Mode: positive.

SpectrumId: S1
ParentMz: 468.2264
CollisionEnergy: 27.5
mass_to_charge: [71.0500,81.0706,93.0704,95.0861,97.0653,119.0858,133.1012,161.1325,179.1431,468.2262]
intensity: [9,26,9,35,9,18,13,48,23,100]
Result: Fragments with one fitting formula: 161.1325 C12H17+, 133.1012 C10H13+, 119.0858 C9H11+, 97.0653 C6H9O+, 95.0861 C7H11+, 93.0704 C7H9+.

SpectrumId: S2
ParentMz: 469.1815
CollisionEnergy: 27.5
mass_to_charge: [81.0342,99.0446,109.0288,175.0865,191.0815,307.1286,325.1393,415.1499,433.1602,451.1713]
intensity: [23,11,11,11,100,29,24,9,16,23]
ion: ["C5H5O+","C5H7O2+","C6H5O2+","C10H11N2O+","C10H11N2O2+","C15H19N2O5+","C15H21N2O6+","C21H23N2O7+ loss of 3 H2O","C21H25N2O8+ loss of 2 H2O","C21H27N2O9+ loss of H2O"]
Result: Best ion formula, uncertain: C21H29N2O10+. (p = 0.85).

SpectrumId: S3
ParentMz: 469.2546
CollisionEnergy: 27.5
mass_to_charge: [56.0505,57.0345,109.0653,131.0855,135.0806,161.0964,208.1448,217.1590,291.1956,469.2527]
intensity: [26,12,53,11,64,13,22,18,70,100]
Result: Fragments with one fitting formula: 135.0806 C9H11O+, 131.0855 C10H11+, 109.0653 C7H9O+. Ranked ion formulas (unconfirmed): C23H37N2O8+ 0.21.

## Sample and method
Study organism: Astragalus membranaceus
Acquired on: Q Exactive
Project: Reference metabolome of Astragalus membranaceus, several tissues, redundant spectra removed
